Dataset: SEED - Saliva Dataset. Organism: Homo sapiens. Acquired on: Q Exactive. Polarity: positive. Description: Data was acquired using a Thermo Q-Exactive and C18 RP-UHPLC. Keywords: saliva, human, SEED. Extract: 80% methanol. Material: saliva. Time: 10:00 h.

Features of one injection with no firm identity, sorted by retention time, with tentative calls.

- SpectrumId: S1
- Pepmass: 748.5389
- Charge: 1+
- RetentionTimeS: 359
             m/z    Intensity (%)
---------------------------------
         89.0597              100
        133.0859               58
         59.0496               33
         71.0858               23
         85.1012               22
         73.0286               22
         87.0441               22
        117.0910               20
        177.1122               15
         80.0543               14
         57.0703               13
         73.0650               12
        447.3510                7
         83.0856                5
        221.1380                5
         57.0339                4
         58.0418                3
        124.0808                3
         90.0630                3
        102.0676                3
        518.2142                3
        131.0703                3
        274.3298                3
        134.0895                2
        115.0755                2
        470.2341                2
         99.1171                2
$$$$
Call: [M+NH4]+ of C36H74O14; a weak lead is CCCCCCCCCCOCCOCCOCCOCCOCCOCCOCCOCCOCCOCCOCCOCCOCCO or something close to it. Class: Organooxygen compounds.
Possible structures for C36H74O14 [M+NH4]+ (probability): CCCCCCCCCCOCCOCCOCCOCCOCCOCCOCCOCCOCCOCCOCCOCCOCCO 0.58; something else 0.42
Annotated peaks: 57.0339 = C3H5O+; 57.0703 = C4H9+; 59.0496 = C3H7O+; 71.0858 = C5H11+; 73.0286 = C3H5O2+; 73.0650 = C4H9O+; 83.0856 = C6H11+; 85.1012 = C6H13+; 87.0441 = C4H7O2+; 89.0597 = C4H9O2+; 117.0910 = C6H13O2+; 133.0859 = C6H13O3+; 177.1122 = C8H17O4+; 221.1380 = C10H21O5+

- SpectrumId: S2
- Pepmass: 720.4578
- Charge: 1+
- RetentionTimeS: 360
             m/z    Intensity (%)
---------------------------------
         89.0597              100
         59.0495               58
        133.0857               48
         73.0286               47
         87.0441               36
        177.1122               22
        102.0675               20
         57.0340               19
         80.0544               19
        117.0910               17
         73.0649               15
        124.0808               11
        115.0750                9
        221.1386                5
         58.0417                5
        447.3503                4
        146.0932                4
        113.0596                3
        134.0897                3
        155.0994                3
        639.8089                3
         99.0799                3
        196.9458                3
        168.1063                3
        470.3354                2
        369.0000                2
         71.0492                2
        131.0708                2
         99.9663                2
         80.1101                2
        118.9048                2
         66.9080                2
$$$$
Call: Small ions: 89.0597 C4H9O2+, 87.0441 C4H7O2+, 73.0649 C4H9O+, 73.0286 C3H5O2+, 59.0495 C3H7O+, 57.0340 C3H5O+.

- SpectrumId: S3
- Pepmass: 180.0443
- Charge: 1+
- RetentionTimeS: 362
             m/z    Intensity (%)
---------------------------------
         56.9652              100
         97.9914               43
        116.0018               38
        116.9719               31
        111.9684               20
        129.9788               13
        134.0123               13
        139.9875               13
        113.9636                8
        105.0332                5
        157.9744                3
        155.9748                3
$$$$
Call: Likely calcium adduct ion: CaC6H10N3O+.

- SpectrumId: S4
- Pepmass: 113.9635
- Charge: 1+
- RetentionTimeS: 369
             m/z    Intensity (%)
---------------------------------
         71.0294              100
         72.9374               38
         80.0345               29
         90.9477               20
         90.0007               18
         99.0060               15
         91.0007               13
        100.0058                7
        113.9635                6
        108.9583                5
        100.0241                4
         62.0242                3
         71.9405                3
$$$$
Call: Likely iron adduct ion: FeC2H4NO+. A better scan would help confirm this.

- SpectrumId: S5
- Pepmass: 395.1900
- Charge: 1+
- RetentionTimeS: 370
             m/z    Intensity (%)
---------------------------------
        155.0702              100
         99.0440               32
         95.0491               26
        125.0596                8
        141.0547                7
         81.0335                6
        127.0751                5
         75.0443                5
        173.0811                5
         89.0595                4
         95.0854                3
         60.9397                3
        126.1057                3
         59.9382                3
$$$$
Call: C17H31O10+; most likely C17H30O10 as [M+H]+. No structure assigned.
Possible structures for C17H30O10 [M+H]+ (probability): COCC1OC(OC2C3COC(O3)C(OC)C2OC)C(OC)C(OC)C1O (in silico) 0.10; COCC1OC(OC2C3COC(O3)C(O)C2OC)C(OC)C(OC)C1OC (in silico) 0.03; COCC1OC(OC2C=C(OC)C(O)OC2CO)C(OC)C(OC)C1OC 0.03; COCC1OC(OC2C3COC(O3)C(OC)C2OC)C(O)C(OC)C1OC (in silico) 0.03; something else 0.81
Annotated peaks: 75.0443 = C3H7O2+; 81.0335 = C5H5O+; 89.0595 = C4H9O2+; 95.0491 = C6H7O+; 99.0440 = C5H7O2+; 125.0596 = C7H9O2+; 127.0751 = C7H11O2+; 141.0547 = C7H9O3+; 155.0702 = C8H11O3+; 173.0811 = C8H13O4+

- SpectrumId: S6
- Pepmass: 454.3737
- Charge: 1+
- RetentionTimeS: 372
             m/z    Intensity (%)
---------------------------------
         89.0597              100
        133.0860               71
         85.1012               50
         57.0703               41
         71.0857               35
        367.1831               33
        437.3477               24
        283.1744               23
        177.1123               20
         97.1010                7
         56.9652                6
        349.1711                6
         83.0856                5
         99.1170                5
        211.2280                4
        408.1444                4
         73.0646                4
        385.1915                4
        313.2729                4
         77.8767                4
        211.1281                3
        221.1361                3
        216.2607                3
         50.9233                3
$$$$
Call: [M+NH4]+ of C23H48O7; a weak lead is CCCCCCCCCCCOCCOCCOCCOCCOCCOCCO or something close to it. Class: Organooxygen compounds.
Possible structures for C23H48O7 [M+NH4]+ (probability): CCCCCCCCCCCOCCOCCOCCOCCOCCOCCO 0.65; something else 0.35
Annotated peaks: 57.0703 = C4H9+; 71.0857 = C5H11+; 73.0646 = C4H9O+; 83.0856 = C6H11+; 85.1012 = C6H13+; 89.0597 = C4H9O2+; 97.1010 = C7H13+; 99.1170 = C7H15+; 133.0860 = C6H13O3+; 177.1123 = C8H17O4+; 283.1744 = C12H27O7+; 437.3477 = C23H49O7+

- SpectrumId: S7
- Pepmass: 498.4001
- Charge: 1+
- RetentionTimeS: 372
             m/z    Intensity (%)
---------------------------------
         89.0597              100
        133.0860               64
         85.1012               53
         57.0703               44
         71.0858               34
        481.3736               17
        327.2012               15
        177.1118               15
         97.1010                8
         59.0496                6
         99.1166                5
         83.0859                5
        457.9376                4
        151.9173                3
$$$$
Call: [M+NH4]+ of C25H52O8; a weak lead is CCCCCCCCCCCOCCOCCOCCOCCOCCOCCOCCO or something close to it.
Possible structures for C25H52O8 [M+NH4]+ (probability): CCCCCCCCCCOCC(C)OCCOCCOCCOCCOCCOCCO 0.30; CCCCCCCCCCCOCCOCCOCCOCCOCCOCCOCCO 0.12; something else 0.58
Annotated peaks: 57.0703 = C4H9+; 59.0496 = C3H7O+; 71.0858 = C5H11+; 83.0859 = C6H11+; 85.1012 = C6H13+; 89.0597 = C4H9O2+; 97.1010 = C7H13+; 99.1166 = C7H15+; 133.0860 = C6H13O3+; 177.1118 = C8H17O4+; 327.2012 = C14H31O8+; 481.3736 = C25H53O8+

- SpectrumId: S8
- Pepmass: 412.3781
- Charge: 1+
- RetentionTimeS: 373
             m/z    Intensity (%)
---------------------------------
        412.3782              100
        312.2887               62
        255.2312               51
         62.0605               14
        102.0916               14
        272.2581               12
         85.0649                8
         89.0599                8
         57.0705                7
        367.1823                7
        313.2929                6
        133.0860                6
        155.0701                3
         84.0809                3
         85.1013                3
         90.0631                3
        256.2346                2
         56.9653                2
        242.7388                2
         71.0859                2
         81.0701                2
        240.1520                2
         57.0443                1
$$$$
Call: C25H50NO3+; most likely C25H49NO3 as [M+H]+. No structure assigned. Class: Fatty Acyls.
Possible structures for C25H49NO3 [M+H]+ (probability): CCCCCCCCCCCCCC(=O)OCCN1C(C)(C)CC(O)CC1(C)C (in silico) 0.18; something else 0.82
Annotated peaks: 57.0705 = C4H9+; 62.0605 = C2H8NO+; 84.0809 = C5H10N+; 85.0649 = C5H9O+; 85.1013 = C6H13+; 102.0916 = C5H12NO+; 155.0701 = C8H11O3+; 255.2312 = C16H31O2+; 272.2581 = C16H34NO2+; 312.2887 = C19H38NO2+; 412.3782 = C25H50NO3+ (precursor)

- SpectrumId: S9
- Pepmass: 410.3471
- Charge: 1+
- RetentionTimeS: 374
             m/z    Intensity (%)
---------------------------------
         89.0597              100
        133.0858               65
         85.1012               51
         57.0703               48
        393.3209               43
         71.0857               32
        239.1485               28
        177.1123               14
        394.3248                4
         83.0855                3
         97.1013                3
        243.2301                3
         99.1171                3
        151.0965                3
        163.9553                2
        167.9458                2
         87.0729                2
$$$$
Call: [M+NH4]+ of C21H44O6; a weak lead is 2-[2-[2-[2-(2-undecoxyethoxy)ethoxy]ethoxy]ethoxy]ethanol, CCCCCCCCCCCOCCOCCOCCOCCOCCO or something close to it. Class: Organooxygen compounds.
Possible structures for C21H44O6 [M+NH4]+ (probability): 2-[2-[2-[2-(2-undecoxyethoxy)ethoxy]ethoxy]ethoxy]ethanol, CCCCCCCCCCCOCCOCCOCCOCCOCCO 0.58; CC(C)CCCCCCCCOCCOCCOCCOCCOCCO 0.06; CCCCCCCC(C)CCOCCOCCOCCOCCOCCO 0.05; CCC(C)CCCCCCCOCCOCCOCCOCCOCCO 0.05; something else 0.26
Annotated peaks: 57.0703 = C4H9+; 71.0857 = C5H11+; 85.1012 = C6H13+; 239.1485 = C10H23O6+; 393.3209 = C21H45O6+

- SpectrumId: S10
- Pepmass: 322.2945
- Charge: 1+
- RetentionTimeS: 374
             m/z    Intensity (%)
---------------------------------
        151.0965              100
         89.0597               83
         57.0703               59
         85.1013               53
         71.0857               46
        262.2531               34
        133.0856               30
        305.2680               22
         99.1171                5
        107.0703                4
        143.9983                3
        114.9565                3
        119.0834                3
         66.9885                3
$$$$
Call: [M+NH4]+ of C17H36O4; probably 2-[2-(2-undecoxyethoxy)ethoxy]ethanol, CCCCCCCCCCCOCCOCCOCCO or a near isomer. Class: Organooxygen compounds.
Possible structures for C17H36O4 [M+NH4]+ (probability): 2-[2-(2-undecoxyethoxy)ethoxy]ethanol, CCCCCCCCCCCOCCOCCOCCO 0.72; something else 0.28
Annotated peaks: 57.0703 = C4H9+; 71.0857 = C5H11+; 85.1013 = C6H13+; 99.1171 = C7H15+; 151.0965 = C6H15O4+; 305.2680 = C17H37O4+

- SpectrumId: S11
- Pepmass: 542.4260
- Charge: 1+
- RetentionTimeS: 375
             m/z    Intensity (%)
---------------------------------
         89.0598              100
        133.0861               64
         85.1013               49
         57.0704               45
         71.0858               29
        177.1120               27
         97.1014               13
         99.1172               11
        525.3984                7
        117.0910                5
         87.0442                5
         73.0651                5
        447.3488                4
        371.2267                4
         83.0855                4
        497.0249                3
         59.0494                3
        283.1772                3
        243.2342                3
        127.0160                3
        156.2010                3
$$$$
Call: [M+NH4]+ of C27H56O9; a weak lead is CCCCCCCCCCCOCCOCCOCCOCCOCCOCCOCCOCCO or something close to it. Class: Organooxygen compounds.
Possible structures for C27H56O9 [M+NH4]+ (probability): CCCCCCCCCCCOCCOCCOCCOCCOCCOCCOCCOCCO 0.61; something else 0.39
Annotated peaks: 57.0704 = C4H9+; 71.0858 = C5H11+; 73.0651 = C4H9O+; 85.1013 = C6H13+; 87.0442 = C4H7O2+; 89.0598 = C4H9O2+; 97.1014 = C7H13+; 99.1172 = C7H15+; 117.0910 = C6H13O2+; 133.0861 = C6H13O3+; 177.1120 = C8H17O4+; 525.3984 = C27H57O9+

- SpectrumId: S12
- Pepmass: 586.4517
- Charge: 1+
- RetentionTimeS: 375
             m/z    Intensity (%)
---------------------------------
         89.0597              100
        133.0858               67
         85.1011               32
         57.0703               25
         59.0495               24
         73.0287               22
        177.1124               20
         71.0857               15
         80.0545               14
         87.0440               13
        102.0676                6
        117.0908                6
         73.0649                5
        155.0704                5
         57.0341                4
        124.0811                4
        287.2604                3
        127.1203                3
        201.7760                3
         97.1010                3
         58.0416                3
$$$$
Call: [M+NH4]+ of C29H60O10; a weak lead is CCCCCCCCCCCOCCOCCOCCOCCOCCOCCOCCOCCOCCO or something close to it. Class: Organooxygen compounds.
Possible structures for C29H60O10 [M+NH4]+ (probability): CCCCCCCCCCCOCCOCCOCCOCCOCCOCCOCCOCCOCCO 0.58; something else 0.42
Annotated peaks: 57.0703 = C4H9+; 59.0495 = C3H7O+; 71.0857 = C5H11+; 73.0287 = C3H5O2+; 73.0649 = C4H9O+; 85.1011 = C6H13+; 87.0440 = C4H7O2+; 89.0597 = C4H9O2+; 117.0908 = C6H13O2+; 133.0858 = C6H13O3+; 155.0704 = C8H11O3+; 177.1124 = C8H17O4+

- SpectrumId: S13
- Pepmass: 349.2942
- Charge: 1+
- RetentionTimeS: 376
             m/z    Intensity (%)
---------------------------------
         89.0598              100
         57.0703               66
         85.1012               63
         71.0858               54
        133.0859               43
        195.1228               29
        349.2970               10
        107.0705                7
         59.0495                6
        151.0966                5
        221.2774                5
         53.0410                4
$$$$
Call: [M+H]+ of C19H40O5; probably 2-[2-[2-(2-undecoxyethoxy)ethoxy]ethoxy]ethanol, CCCCCCCCCCCOCCOCCOCCOCCO or a near isomer. Class: Organooxygen compounds.
Possible structures for C19H40O5 [M+H]+ (probability): 2-[2-[2-(2-undecoxyethoxy)ethoxy]ethoxy]ethanol, CCCCCCCCCCCOCCOCCOCCOCCO 0.72; something else 0.28
Annotated peaks: 57.0703 = C4H9+; 59.0495 = C3H7O+; 71.0858 = C5H11+; 85.1012 = C6H13+; 107.0705 = C4H11O3+; 151.0966 = C6H15O4+; 195.1228 = C8H19O5+; 349.2970 = C19H41O5+ (precursor)

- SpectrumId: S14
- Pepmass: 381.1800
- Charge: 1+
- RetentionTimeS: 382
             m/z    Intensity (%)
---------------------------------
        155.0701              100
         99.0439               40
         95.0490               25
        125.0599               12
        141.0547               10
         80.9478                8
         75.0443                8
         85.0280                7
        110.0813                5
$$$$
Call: Small ions: 125.0599 C7H9O2+, 85.0280 C4H5O2+, 75.0443 C3H7O2+.

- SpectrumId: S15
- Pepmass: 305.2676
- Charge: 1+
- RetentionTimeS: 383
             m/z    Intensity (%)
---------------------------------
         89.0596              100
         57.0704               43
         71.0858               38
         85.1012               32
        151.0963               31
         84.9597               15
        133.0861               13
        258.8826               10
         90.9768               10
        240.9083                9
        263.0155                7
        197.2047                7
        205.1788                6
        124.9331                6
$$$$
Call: [M+H]+ of C17H36O4; a weak lead is 2-[2-(2-undecoxyethoxy)ethoxy]ethanol, CCCCCCCCCCCOCCOCCOCCO or something close to it. Class: Organooxygen compounds.
Possible structures for C17H36O4 [M+H]+ (probability): 2-[2-(2-undecoxyethoxy)ethoxy]ethanol, CCCCCCCCCCCOCCOCCOCCO 0.69; 2-[2-[2-(2-methyldecoxy)ethoxy]ethoxy]ethanol, CCCCCCCCC(C)COCCOCCOCCO 0.04; something else 0.27
Annotated peaks: 57.0704 = C4H9+; 71.0858 = C5H11+; 85.1012 = C6H13+; 151.0963 = C6H15O4+; 205.1788 = C11H25O3+
